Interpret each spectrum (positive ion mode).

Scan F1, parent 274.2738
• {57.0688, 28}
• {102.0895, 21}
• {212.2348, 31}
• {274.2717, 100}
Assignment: Ion formula C16H36NO2+; adduct and structure open. Eluted at 794 s.

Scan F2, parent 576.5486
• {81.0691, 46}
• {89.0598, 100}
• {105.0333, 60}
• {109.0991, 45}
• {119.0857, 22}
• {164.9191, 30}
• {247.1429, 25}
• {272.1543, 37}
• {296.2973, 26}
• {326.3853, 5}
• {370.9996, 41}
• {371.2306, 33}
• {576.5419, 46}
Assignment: Small ions: 119.0857 C9H11+, 89.0598 C4H9O2+, 81.0691 C6H9+. Possible markers: 89.0598 (polyethylene glycol unit). No formula scored well. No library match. Eluted at 792 s.

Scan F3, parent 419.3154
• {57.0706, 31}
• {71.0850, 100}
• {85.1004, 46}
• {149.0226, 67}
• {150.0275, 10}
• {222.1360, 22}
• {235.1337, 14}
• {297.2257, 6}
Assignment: Small ions: 85.1004 C6H13+, 71.0850 C5H11+, 57.0706 C4H9+. No formula scored well. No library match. Eluted at 793 s.

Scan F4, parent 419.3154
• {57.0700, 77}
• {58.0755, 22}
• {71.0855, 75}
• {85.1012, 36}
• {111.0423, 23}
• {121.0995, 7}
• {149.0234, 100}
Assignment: Formula candidates: C26H43O4+ (73% of fragment height). If right, neutral C26H42O4, [M+H]+. Under C26H43O4+: peaks explained: 149.0234 C8H5O3+, 85.1012 C6H13+, 71.0855 C5H11+, 57.0700 C4H9+. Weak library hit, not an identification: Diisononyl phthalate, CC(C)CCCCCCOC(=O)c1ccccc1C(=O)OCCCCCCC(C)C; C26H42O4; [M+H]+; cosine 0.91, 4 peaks. Eluted at 794 s.

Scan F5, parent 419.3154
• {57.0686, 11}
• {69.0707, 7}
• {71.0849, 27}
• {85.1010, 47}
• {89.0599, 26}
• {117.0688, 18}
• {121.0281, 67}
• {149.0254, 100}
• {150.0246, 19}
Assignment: Small ions: 117.0688 C9H9+, 89.0599 C4H9O2+, 85.1010 C6H13+, 71.0849 C5H11+. Possible markers: 89.0599 (polyethylene glycol unit). No formula scored well. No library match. Eluted at 794 s.

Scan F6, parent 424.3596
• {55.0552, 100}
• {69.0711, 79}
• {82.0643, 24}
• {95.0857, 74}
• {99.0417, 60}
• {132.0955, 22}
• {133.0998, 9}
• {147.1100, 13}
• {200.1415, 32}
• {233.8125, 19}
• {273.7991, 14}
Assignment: Small ions: 95.0857 C7H11+, 82.0643 C5H8N+. No formula scored well. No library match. Eluted at 791 s.

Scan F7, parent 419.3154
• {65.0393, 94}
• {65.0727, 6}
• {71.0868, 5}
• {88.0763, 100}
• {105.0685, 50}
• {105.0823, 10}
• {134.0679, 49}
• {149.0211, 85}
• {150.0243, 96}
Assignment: Tentative composition C26H43O4+. Much of the strong signal is not assigned to this ion. Eluted at 793 s.

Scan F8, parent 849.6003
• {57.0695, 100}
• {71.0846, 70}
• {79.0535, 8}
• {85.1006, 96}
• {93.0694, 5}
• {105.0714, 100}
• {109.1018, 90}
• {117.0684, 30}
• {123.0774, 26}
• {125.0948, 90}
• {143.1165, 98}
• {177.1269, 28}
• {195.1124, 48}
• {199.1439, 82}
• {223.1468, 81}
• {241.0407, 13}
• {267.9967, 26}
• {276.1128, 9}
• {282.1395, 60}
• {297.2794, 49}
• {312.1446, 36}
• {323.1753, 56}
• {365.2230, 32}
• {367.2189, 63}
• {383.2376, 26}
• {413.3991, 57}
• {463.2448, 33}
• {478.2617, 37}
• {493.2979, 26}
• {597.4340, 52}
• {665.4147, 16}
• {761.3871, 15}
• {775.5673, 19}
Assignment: Small ions: 85.1006 C6H13+, 79.0535 C6H7+, 71.0846 C5H11+, 57.0695 C4H9+. No formula scored well. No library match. Eluted at 792 s.

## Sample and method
Organism or sample type: Tunicata
MS platform: 6545 Q-TOF LC/MS
Preparation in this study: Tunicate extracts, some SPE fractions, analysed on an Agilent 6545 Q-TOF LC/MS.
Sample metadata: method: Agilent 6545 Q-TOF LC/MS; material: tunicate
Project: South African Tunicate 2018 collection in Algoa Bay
